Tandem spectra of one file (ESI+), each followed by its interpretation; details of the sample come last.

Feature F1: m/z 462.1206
85.0284/4 "C4H5O2+"
97.0285/4
98.9842/4 "H4O4P+"
164.9949/4 "C4H6O5P+"
182.0495/100 "C6H8N5S+"
194.0493/43 "C7H8N5S+"
199.9072/2
232.0538/3
250.1123/90 "C11H16N5S+"
251.7325/2
345.2264/2
380.2707/2
444.1088/6
462.1208/28 "C16H25N5O7PS+ precursor"
Likely 2-methylthio-N(6)-dimethylallyladenine 5'-monophosphate, CSc1nc(NCC=C(C)C)c2ncn(C3OC(COP(=O)(O)O)C(O)C3O)c2n1 (C16H24N5O7PS, [M+H]+). Class: Purine nucleotides. Confidence 0.76. Observed at 3.8 min.
Possible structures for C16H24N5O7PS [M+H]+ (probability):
2-methylthio-N(6)-dimethylallyladenine 5'-monophosphate, CSc1nc(NCC=C(C)C)c2ncn(C3OC(COP(=O)(O)O)C(O)C3O)c2n1, p=76%
not listed, p=24%

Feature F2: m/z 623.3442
84.0009/4
101.8734/5
112.1245/5
117.0832/6
299.1376/9
301.1552/10 "C17H21N2O3+"
340.0793/5
343.1650/18 "C19H23N2O4+"
344.1739/16 "C19H24N2O4+•"
366.2150/6
373.1804/6 "C25H25O3+"
394.2155/13
414.2186/8 "C26H28N3O2+"
438.2020/7 "C24H28N3O5+ (C10H19NO2 lost)"
466.2339/100 "C26H32N3O5+ (C8H15NO2 lost)"
467.2422/29 "C28H35O6+ (C6H12N4O lost)"
468.2486/12 "C26H34N3O5+ (C8H13NO2 lost)"
591.3193/20 "C33H43N4O6+ (CH4O lost)"
Ion C34H47N4O7+, likely [M+H]+ of C34H46N4O7; structure open. This scan alone may not settle the call. Confidence 0.76. Observed at 3.9 min.

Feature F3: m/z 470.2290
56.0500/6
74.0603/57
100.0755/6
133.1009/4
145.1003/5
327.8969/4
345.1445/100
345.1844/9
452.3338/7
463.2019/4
Candidate ion formulas, none certain: C25H32N3O6+, score 0.51. The first would be C25H31N3O6 as [M+H]+. If C25H32N3O6+: peaks explained: 345.1844 C24H25O2+, 345.1445 C18H21N2O5+, 145.1003 C11H13+, 100.0755 C5H10NO+, 74.0603 C3H8NO+, 56.0500 C3H6N+. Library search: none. Observed at 4.1 min.

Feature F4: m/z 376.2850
56.0329/4
84.0810/47 "C5H10N+"
86.0963/6 "C5H12N+"
96.8552/5
206.1175/6 "C12H16NO2+ (C11H22O lost)"
257.9594/5
287.2343/6
296.6780/12
376.2849/100 "C23H38NO3+ precursor"
Tentative composition C23H38NO3+. Confidence 0.88. Observed at 4.1 min.

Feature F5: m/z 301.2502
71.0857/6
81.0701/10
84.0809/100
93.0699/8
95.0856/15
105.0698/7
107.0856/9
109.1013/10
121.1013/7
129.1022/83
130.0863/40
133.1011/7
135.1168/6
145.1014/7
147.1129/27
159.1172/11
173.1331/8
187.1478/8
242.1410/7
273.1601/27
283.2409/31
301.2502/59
Neutral losses: H2O to 283.2409. Low-mass fragments fit 147.1129 C6H15N2O2+, 130.0863 C6H12NO2+, 129.1022 C6H13N2O+, 109.1013 C8H13+, 107.0856 C8H11+, 95.0856 C7H11+, 93.0699 C7H9+, 84.0809 C5H10N+, 81.0701 C6H9+, 71.0857 C5H11+. Often a marker: 84.0809 (lysine or pipecolate immonium); isomers are possible. Formula: undetermined. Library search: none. Observed at 4.1 min.

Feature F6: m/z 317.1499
81.0701/5 "C6H9+"
95.0856/5 "C7H11+"
105.0698/3
107.0856/4 "C8H11+"
109.1012/6 "C8H13+"
138.0912/3
145.1006/4 "C11H13+ (C6H8N2O4 lost)"
147.1169/3
159.1164/3
169.1012/3
212.1069/7 "C14H14NO+ (C3H7NO3 lost)"
229.0973/4
229.1337/15 "C14H17N2O+ (C3H4O3 lost)"
240.1021/5 "C15H14NO2+ (C2H7NO2 lost)"
243.1129/17 "C14H15N2O2+ (C3H6O2 lost)"
253.1938/4
257.1285/100 "C15H17N2O2+ (C2H4O2 lost)"
271.2053/3
285.1236/97 "C16H17N2O3+ (CH4O lost)"
299.1996/5
299.2338/3
317.1506/9 "C17H21N2O4+ precursor"
Ion C17H21N2O4+, likely [M+H]+ of C17H20N2O4; structure open. Confidence 0.83. Observed at 4.2 min.

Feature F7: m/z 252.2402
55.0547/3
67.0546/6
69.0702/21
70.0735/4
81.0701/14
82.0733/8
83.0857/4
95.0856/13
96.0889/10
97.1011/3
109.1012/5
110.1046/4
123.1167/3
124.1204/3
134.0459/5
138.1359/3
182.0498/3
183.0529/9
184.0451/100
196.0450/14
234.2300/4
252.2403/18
Tentative composition C17H31O+. The selected precursor is its M+1 isotope peak. Observed at 4.2 min.

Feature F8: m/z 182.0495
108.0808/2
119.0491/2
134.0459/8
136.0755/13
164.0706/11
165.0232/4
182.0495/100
Composition C6H8N5S+; not identified further. Observed at 4.2 min.

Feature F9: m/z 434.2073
144.0445/100 "C9H6NO+"
148.0758/9 "C9H10NO+"
166.0862/22 "C9H12NO2+"
247.1228/2
273.1599/7 "C16H21N2O2+ (C9H7NO2 lost)"
291.1128/3
291.1709/8 "C16H23N2O3+ (C9H5NO lost)"
309.1234/12 "C18H17N2O3+ (C7H11NO lost)"
Ion C25H28N3O4+, likely [M+H]+ of C25H27N3O4; structure open. Confidence 0.80. Observed at 4.3 min.

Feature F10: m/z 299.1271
93.0699/9 "C7H9+"
95.0855/9 "C7H11+"
105.0699/9 "C8H9+ (C10H10O4 lost)"
107.0492/85 "C7H7O+ (C11H12O3 lost)"
107.0855/10 "C8H11+ (C10H8O4 lost)"
121.0647/9 "C8H9O+ (C10H10O3 lost)"
131.0855/8 "C10H11+ (C8H8O4 lost)"
133.0648/100 "C9H9O+ (C9H10O3 lost)"
145.0648/9 "C10H9O+ (C8H10O3 lost)"
145.1014/10 "C11H13+ (C7H6O4 lost)"
159.0804/10 "C11H11O+ (C7H8O3 lost)"
159.1172/9 "C12H15+ (C6H4O4 lost)"
197.1329/15 "C15H17+ (C3H2O4 lost)"
229.1340/8
235.1116/8 "C17H15O+ (CH2O2 + H2O lost)"
245.0964/8 "C18H13O+ (3 H2O lost)"
253.1947/37
257.1285/11
263.1061/25 "C18H15O2+ (2 H2O lost)"
271.1437/9
281.1169/18 "C18H17O3+ (H2O lost)"
281.1902/9
Likely Enterolactone, O=C1OCC(Cc2cccc(O)c2)C1Cc1cccc(O)c1 (C18H18O4, [M+H]+). Confidence 0.74. Observed at 4.3 min.
Possible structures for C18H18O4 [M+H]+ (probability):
Enterolactone, O=C1OCC(Cc2cccc(O)c2)C1Cc1cccc(O)c1, p=74%
4,5-bis[(3-hydroxyphenyl)methyl]oxolan-3-one, O=C1COC(Cc2cccc(O)c2)C1Cc1cccc(O)c1, p=4%
not listed, p=22%

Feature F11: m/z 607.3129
108.0806/20 "C7H10N+"
150.0913/34 "C9H12NO+"
166.0862/11 "C9H12NO2+"
168.1019/84 "C9H14NO2+"
180.1019/17 "C10H14NO2+"
229.1339/26 "C14H17N2O+"
271.1441/15 "C16H19N2O2+"
275.1752/14 "C16H23N2O2+"
289.1546/100 "C16H21N2O3+"
293.1863/21 "C16H25N2O3+"
299.1389/24 "C17H19N2O3+"
301.1539/24 "C17H21N2O3+"
303.1712/11 "C17H23N2O3+"
333.1835/12 "C21H23N3O+•"
346.1918/22 "C22H24N3O+"
348.2075/23 "C22H26N3O+"
392.1974/11 "C23H26N3O3+"
406.2143/16 "C26H30O4+•"
421.2353/13 "C25H31N3O3+•"
464.2184/64 "C26H30N3O5+ (C7H13NO2 lost)"
465.2250/24 "C26H31N3O5+•"
589.3050/18
Tentative composition C33H43N4O7+. Class: Tetrapyrroles and derivatives. This scan alone may not settle the call. Confidence 0.86. Observed at 4.4 min.

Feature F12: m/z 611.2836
146.0574/4 "C7H9NNaO+"
180.1019/100 "C10H14NO2+"
202.0840/4 "C10H13NNaO2+"
278.1384/8 "C15H20NO4+"
279.1469/14 "C16H20N2NaO+"
294.0515/5 "C15H8N3O4+"
305.1856/5 "C17H25N2O3+"
311.0908/6
311.1361/14 "C16H20N2NaO3+"
313.1534/6 "C16H22N2NaO3+"
323.1362/13 "C17H20N2NaO3+"
337.0708/9
356.1721/4
368.1738/4 "C22H23N3NaO+"
370.1886/19 "C22H25N3NaO+"
384.2042/8 "C23H27N3NaO+"
399.2255/9 "C21H32N2NaO4+"
428.1958/17
443.2165/6
487.2086/5 "C28H32NaO6+ (C5H8N4 lost)"
488.2150/5 "C26H31N3NaO5+ (C7H9NO lost)"
611.2830/26 "C33H40N4NaO6+ precursor"
Ion C33H40N4NaO6+, likely [M+Na]+ of C33H40N4O6; structure open. Confidence 0.89. Observed at 4.4 min.
Possible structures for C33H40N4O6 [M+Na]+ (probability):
CC=C1C(=Cc2[nH]c(C=C3N=C(CC4NC(=O)C(CC)=C4C)C(C)=C3CCC(=O)O)c(CCC(=O)O)c2C)NC(=O)C1C (in silico), p=10%
not listed, p=90%

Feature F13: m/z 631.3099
85.0862/2
146.0581/3
147.0649/5
148.0734/8 "C7H11NNaO+"
171.0653/5 "C8H11O4+"
288.8079/3
295.1408/21 "C13H19N4O4+"
297.1580/8 "C16H22N2NaO2+"
301.0442/3
313.1523/100 "C16H22N2NaO3+"
315.1681/63 "C16H24N2NaO3+"
339.1296/6 "C14H19N4O6+"
367.1232/4
381.1424/7 "C19H22N2NaO5+"
382.1508/4
631.3046/14 "C33H44N4NaO7+ precursor"
Tentative composition C33H44N4NaO7+. Confidence 0.63. Observed at 4.5 min.

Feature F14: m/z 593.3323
164.0710/3
180.1008/3
285.1608/7 "C17H21N2O2+"
343.1654/41 "C19H23N2O4+"
344.1730/100 "C19H24N2O4+•"
345.1786/4
468.2484/12 "C26H34N3O5+ (C7H11NO lost)"
469.2557/5
593.3318/16 "C33H45N4O6+ precursor"
Ion C33H45N4O6+, likely [M+H]+ of C33H44N4O6; structure open. Class: Tetrapyrroles and derivatives. Confidence 0.74. Observed at 4.6 min.
Possible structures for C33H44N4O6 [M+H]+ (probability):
CCC1=C(C)C(Cc2[nH]c(C=C3N=C(CC4NC(=O)C(C)C4CC)C(C)=C3CCC(=O)O)c(CCC(=O)O)c2C)NC1=O (in silico), p=16%
not listed, p=84%

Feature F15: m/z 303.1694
93.0698/3
95.0853/3
119.0857/2
121.1010/2
124.0757/7 "C7H10NO+ (C10H13NO2 lost)"
138.0912/2
148.0760/5 "C9H10NO+ (C8H13NO2 lost)"
166.0862/17 "C9H12NO2+ (C8H11NO lost)"
180.1020/12 "C10H14NO2+ (C7H9NO lost)"
202.1235/2
215.1177/3
228.1253/4
230.1417/7
243.1493/100 "C15H19N2O+ (C2H4O2 lost)"
257.1282/2
267.1485/4
285.1597/5 "C17H21N2O2+ (H2O lost)"
303.1700/94 "C17H23N2O3+ precursor"
Tentatively CCC1=C(C)C(=O)NC1=Cc1[nH]c(C)c(CCC(=O)O)c1C or a related isomer (C17H22N2O3, [M+H]+). Class: Tetrapyrroles and derivatives. Confidence 0.51. Observed at 4.6 min.
Possible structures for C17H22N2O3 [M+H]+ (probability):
CCC1=C(C)C(=O)NC1=Cc1[nH]c(C)c(CCC(=O)O)c1C, p=29%
CCC1=C(CC)C(=Cc2[nH]cc(CCC(=O)O)c2C)NC1=O, p=5%
CCC1=C(C)C(=O)NC1=Cc1cc(C)c(CCCC(=O)O)[nH]1, p=4%
not listed, p=62%

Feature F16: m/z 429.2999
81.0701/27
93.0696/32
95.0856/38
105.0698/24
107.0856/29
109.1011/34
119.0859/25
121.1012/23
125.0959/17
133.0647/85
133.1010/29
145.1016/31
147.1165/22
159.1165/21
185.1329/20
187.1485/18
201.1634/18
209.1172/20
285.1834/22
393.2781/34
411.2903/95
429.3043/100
Neutral losses: H2O to 411.2903, 2 H2O to 393.2781. Low-mass fragments fit 159.1165 C12H15+, 147.1165 C11H15+, 145.1016 C11H13+, 125.0959 C8H13O+, 119.0859 C9H11+, 109.1011 C8H13+, 107.0856 C8H11+, 105.0698 C8H9+, 95.0856 C7H11+, 93.0696 C7H9+, 81.0701 C6H9+. Formula: undetermined. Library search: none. Observed at 4.7 min.

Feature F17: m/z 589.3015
65.9243/3
91.9139/3
211.1217/4
245.1285/11 "C14H17N2O2+"
299.1397/44 "C17H19N2O3+"
301.1548/34 "C17H21N2O3+"
333.1841/37 "C23H25O2+"
346.1912/65 "C22H24N3O+"
348.2072/47 "C22H26N3O+"
392.1978/17 "C23H26N3O3+ (C10H15NO3 lost)"
405.2047/9
406.2134/32 "C24H28N3O3+ (C9H13NO3 lost)"
421.2371/19 "C27H33O4+ (C6H8N4O2 lost)"
447.2175/8 "C28H31O5+ (C5H10N4O lost)"
455.5554/4
464.2184/100 "C26H30N3O5+ (C7H11NO lost)"
465.2250/43 "C26H31N3O5+•"
466.2310/7
508.0621/5
589.3032/25 "C33H41N4O6+ precursor"
Ion C33H41N4O6+, likely [M+H]+ of C33H40N4O6; structure open. Confidence 0.83. Observed at 4.7 min.
Possible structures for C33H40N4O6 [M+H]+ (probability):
CC=C1C(=CC2=NC(=Cc3[nH]c(CC4NC(=O)C(CC)=C4C)c(C)c3CCC(=O)O)C(CCC(=O)O)=C2C)NC(=O)C1C (in silico), p=10%
not listed, p=90%

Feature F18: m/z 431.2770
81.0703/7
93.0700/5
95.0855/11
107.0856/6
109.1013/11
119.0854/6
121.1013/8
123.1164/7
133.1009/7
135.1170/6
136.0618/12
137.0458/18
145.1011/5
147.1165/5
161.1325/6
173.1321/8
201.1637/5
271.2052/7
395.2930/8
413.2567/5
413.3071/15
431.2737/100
Low-mass fragments fit 173.1321 C13H17+, 161.1325 C12H17+, 147.1165 C11H15+, 145.1011 C11H13+, 137.0458 C5H5N4O+, 136.0618 C5H6N5+, 119.0854 C9H11+, 109.1013 C8H13+, 107.0856 C8H11+, 95.0855 C7H11+, 93.0700 C7H9+, 81.0703 C6H9+. Often a marker: 136.0618 (protonated adenine); isomers are possible. Formula: undetermined. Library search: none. Observed at 4.8 min.

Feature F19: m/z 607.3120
108.0809/13 "C7H10N+"
126.0916/2
150.0916/25 "C9H12NO+"
152.0706/5 "C8H10NO2+"
166.0868/2
168.1019/76 "C9H14NO2+"
229.1340/23 "C14H17N2O+"
255.1126/3
271.1441/12 "C16H19N2O2+"
273.1234/8 "C15H17N2O3+"
275.1750/10 "C16H23N2O2+"
289.1547/100 "C16H21N2O3+"
290.1589/3
293.1862/31 "C16H25N2O3+"
Tentative composition C33H43N4O7+. Confidence 0.78. Observed at 4.8 min.

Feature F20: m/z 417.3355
81.0700/62 "C6H9+"
95.0856/59 "C7H11+"
99.0808/28 "C6H11O+"
105.0699/33 "C8H9+"
107.0855/62 "C8H11+"
109.1014/54 "C8H13+"
119.0851/32 "C9H11+"
121.1013/54
125.0961/28 "C8H13O+"
133.1015/41
145.1012/40 "C11H13+"
147.1170/56 "C11H15+"
159.1168/50 "C12H15+"
161.1327/55 "C12H17+"
201.1638/30 "C15H21+"
213.1649/35
253.1956/58
255.2118/45 "C19H27+ (C8H18O3 lost)"
256.2148/53
271.2072/30
381.3147/100 "C27H41O+ (2 H2O lost)"
399.3291/98
Ion C27H45O3+, likely [M+H-2H2O]+ of C27H48O5; structure open. Confidence 0.87. Observed at 5.0 min.
Possible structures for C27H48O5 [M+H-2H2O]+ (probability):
CC(CO)CC(O)CC(C)C1CCC2C3C(O)CC4CC(O)CCC4(C)C3CC(O)C12C, p=6%
Latimerol, CC(CCCC(CO)CO)C1CCC2C3C(O)CC4CC(O)CCC4(C)C3CC(O)C12C, p=5%
5beta-Bufol, CC(CCCC(C)(O)CO)C1CCC2C3C(O)CC4CC(O)CCC4(C)C3CC(O)C12C, p=4%
not listed, p=85%

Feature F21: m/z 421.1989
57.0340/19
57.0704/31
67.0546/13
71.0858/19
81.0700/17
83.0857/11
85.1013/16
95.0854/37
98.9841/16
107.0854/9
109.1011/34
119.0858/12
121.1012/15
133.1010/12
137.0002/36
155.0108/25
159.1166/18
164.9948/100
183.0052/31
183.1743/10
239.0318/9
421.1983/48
Low-mass fragments fit 159.1166 C12H15+, 119.0858 C9H11+, 109.1011 C8H13+, 107.0854 C8H11+, 95.0854 C7H11+, 85.1013 C6H13+, 83.0857 C6H11+, 81.0700 C6H9+, 71.0858 C5H11+, 67.0546 C5H7+, 57.0340 C3H5O+. Candidate ion formulas, none certain: C19H34O8P+, score 0.35; C24H30NaO5+, score 0.12. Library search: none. Observed at 5.3 min.

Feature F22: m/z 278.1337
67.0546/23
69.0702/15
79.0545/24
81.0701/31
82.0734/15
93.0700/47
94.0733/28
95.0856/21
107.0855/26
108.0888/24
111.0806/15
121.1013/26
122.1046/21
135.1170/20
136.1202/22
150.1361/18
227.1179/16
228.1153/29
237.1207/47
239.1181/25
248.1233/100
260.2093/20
Neutral losses: CH2O to 248.1233. Low-mass fragments fit 111.0806 C7H11O+, 107.0855 C8H11+, 95.0856 C7H11+, 93.0700 C7H9+, 81.0701 C6H9+, 79.0545 C6H7+, 69.0702 C5H9+, 67.0546 C5H7+. Formula: undetermined. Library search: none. Observed at 5.7 min.

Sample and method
Source given for the study: environmental samples
Mass spectrometer: Q Exactive
Preparation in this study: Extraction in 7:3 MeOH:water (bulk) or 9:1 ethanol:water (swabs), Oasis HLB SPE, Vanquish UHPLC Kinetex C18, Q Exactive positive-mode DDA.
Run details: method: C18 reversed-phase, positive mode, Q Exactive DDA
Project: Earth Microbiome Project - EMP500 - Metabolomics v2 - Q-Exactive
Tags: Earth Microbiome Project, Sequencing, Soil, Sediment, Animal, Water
